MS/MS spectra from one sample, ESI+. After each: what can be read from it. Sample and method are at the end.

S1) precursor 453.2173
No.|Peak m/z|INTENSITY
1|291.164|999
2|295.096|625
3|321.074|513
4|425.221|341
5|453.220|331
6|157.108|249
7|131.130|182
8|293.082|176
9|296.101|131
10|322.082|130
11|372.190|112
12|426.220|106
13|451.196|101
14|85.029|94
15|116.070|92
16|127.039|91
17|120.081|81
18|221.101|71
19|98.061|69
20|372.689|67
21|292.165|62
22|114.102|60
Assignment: Precursor loses CO to 425.221, C6H10O5 to 291.164. By mass alone: 157.108 C6H13N4O+, 127.039 C6H7O3+, 120.081 C8H10N+, 116.070 C5H10NO2+, 114.102 C5H12N3+, 85.029 C4H5O2+. Elutes at 3.2 min.

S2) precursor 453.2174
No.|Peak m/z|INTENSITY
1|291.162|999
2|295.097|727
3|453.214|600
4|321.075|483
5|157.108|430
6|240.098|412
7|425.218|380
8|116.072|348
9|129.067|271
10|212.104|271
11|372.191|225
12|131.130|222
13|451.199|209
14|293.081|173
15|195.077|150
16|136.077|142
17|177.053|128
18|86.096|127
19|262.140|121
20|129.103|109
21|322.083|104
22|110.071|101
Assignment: By mass alone: 131.130 C5H15N4+, 116.072 C5H10NO2+, 86.096 C5H12N+. Elutes at 3.1 min.

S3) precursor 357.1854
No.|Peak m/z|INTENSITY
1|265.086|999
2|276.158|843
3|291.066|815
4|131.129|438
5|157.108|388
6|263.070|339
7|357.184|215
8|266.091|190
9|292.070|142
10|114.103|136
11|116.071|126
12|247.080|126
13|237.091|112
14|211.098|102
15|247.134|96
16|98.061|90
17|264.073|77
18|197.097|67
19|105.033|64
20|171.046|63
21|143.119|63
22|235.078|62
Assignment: By mass alone: 157.108 C6H13N4O+, 143.119 C7H15N2O+, 131.129 C5H15N4+, 116.071 C5H10NO2+, 114.103 C5H12N3+. Elutes at 3.2 min.

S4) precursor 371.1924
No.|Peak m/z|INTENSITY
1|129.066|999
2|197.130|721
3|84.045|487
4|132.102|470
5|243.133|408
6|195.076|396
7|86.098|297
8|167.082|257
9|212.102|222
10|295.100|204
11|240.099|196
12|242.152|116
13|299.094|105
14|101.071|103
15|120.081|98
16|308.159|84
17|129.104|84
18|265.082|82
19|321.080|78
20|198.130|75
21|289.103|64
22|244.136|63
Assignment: Ion C16H27N4O6+, likely [M+H]+ of C16H26N4O6; structure open. Estimated probability 0.78. Elutes at 2.9 min.
Chance of each structure for C16H26N4O6 [M+H]+: 0.09 CC(C)CC(NC(=O)C(CCC(N)=O)NC(=O)C1CCC(=O)N1)C(=O)O (in silico); 0.03 CCC(C)C(NC(=O)C(CCC(N)=O)NC(=O)C1CCC(=O)N1)C(=O)O (in silico); 0.88 not listed
Peaks: 84.045 = C4H6NO+; 101.071 = C4H9N2O+; 120.081 = C8H10N+; 129.066 = C5H9N2O2+; 132.102 = C6H14NO2+; 167.082 = C8H11N2O2+; 195.076 = C9H11N2O3+; 197.130 = C10H17N2O2+; 240.099 = C10H14N3O4+; 308.159 = C15H22N3O4+

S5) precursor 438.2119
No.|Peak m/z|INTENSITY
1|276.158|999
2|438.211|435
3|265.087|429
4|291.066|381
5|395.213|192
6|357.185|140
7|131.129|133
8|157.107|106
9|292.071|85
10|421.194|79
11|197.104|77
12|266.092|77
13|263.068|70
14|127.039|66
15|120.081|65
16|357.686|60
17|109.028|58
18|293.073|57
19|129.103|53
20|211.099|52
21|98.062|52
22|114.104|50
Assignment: Precursor loses C6H10O5 to 276.158. By mass alone: 131.129 C5H15N4+, 129.103 C6H13N2O+, 120.081 C8H10N+. Elutes at 3.0 min.

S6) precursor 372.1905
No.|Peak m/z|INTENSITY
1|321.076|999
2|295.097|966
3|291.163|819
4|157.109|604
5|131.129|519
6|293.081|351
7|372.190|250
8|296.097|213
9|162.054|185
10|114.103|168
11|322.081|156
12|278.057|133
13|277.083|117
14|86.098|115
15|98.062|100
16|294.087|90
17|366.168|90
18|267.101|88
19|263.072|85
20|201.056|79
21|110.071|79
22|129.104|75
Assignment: By mass alone: 131.129 C5H15N4+, 110.071 C5H8N3+. Elutes at 3.2 min.

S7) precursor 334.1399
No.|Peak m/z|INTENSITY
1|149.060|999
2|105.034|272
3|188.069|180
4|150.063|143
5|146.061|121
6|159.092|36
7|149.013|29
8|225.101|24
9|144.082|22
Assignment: Ranked ion formulas (unconfirmed): C16H20N3O5+ 0.87. The first would be C16H19N3O5 as [M+H]+. Assuming C16H20N3O5+: peaks explained: 149.060 C9H9O2+, 146.061 C9H8NO+, 105.034 C7H5O+. Elutes at 2.4 min.

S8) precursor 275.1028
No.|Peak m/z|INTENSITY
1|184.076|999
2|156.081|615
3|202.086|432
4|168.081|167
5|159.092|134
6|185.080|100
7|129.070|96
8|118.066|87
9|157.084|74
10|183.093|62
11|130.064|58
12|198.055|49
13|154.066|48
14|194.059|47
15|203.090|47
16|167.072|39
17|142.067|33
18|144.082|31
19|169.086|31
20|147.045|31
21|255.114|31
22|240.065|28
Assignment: Ranked ion formulas (unconfirmed): C14H15N2O4+ 0.71. The first would be C14H14N2O4 as [M+H]+. Assuming C14H15N2O4+: fragment formulas: 202.086 C12H12NO2+, 198.055 C12H8NO2+, 184.076 C12H10NO+, 183.093 C12H11N2+, 168.081 C12H10N+, 159.092 C10H11N2+, 156.081 C11H10N+, 154.066 C11H8N+, 130.064 C9H8N+, 129.070 C10H9+, 118.066 C8H8N+. Elutes at 3.0 min.

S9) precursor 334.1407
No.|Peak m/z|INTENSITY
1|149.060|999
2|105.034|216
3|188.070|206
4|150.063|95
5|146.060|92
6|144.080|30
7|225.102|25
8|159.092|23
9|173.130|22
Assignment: Ranked ion formulas (unconfirmed): C16H20N3O5+ 0.24. Elutes at 2.4 min.

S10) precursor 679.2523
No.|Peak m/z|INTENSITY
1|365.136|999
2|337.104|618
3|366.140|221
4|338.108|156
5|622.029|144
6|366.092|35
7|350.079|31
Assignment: Ranked ion formulas (unconfirmed): C38H40NaO10+ 0.10. Elutes at 2.0 min.

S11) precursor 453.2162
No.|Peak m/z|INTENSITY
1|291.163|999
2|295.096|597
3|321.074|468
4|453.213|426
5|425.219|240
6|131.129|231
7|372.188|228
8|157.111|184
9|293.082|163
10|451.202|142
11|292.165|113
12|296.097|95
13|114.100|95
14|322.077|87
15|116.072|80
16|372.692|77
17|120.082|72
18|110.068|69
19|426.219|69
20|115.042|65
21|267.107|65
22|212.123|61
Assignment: Precursor loses C6H10O5 to 291.163. By mass alone: 131.129 C5H15N4+, 120.082 C8H10N+. Elutes at 3.0 min.

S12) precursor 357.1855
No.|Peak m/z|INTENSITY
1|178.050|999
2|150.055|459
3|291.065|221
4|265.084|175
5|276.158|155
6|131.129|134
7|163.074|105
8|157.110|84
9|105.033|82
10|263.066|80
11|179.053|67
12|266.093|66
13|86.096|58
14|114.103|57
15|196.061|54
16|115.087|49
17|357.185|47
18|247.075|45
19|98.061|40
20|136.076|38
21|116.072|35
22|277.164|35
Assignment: By mass alone: 131.129 C5H15N4+, 86.096 C5H12N+. Elutes at 3.0 min.

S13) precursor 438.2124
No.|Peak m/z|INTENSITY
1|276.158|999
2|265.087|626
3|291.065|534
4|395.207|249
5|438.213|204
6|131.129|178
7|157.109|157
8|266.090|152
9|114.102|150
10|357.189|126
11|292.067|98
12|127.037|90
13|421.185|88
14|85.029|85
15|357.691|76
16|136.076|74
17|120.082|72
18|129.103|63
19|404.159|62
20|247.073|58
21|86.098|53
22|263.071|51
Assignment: Precursor loses HNCO to 395.207, C6H10O5 to 276.158. By mass alone: 131.129 C5H15N4+, 129.103 C6H13N2O+, 120.082 C8H10N+, 114.102 C5H12N3+, 85.029 C4H5O2+. Elutes at 3.0 min.

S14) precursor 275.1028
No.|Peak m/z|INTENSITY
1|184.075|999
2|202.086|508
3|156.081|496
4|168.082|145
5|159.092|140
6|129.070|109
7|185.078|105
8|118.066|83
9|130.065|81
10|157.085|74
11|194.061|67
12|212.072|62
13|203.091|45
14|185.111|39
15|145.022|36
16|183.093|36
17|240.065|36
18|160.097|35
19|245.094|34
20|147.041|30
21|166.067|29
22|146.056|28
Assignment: Ranked ion formulas (unconfirmed): C14H15N2O4+ 0.75. The first would be C14H14N2O4 as [M+H]+. Assuming C14H15N2O4+: fragment formulas: 212.072 C13H10NO2+, 202.086 C12H12NO2+, 194.061 C13H8NO+, 184.075 C12H10NO+, 168.082 C12H10N+, 159.092 C10H11N2+, 156.081 C11H10N+, 130.065 C9H8N+, 129.070 C10H9+, 118.066 C8H8N+. Elutes at 3.0 min.

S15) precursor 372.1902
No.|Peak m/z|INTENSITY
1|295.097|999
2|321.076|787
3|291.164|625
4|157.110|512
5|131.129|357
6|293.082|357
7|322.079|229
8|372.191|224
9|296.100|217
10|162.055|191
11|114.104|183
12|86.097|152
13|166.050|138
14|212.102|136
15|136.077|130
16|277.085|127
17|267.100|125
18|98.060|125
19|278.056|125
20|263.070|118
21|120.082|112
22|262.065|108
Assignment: By mass alone: 131.129 C5H15N4+, 98.060 C5H8NO+, 86.097 C5H12N+. Commonly read as 86.097 (leucine or isoleucine immonium), though other structures fit. Elutes at 3.1 min.

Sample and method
Source given for the study: food metagenome
Mass spectrometer: maXis
Study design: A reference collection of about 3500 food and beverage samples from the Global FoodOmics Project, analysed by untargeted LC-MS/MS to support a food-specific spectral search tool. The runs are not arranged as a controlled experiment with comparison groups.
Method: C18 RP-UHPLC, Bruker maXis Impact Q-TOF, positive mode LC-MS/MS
Extract: ethanol
Material: food and beverage
Project: Global Foodomics dataset 3500
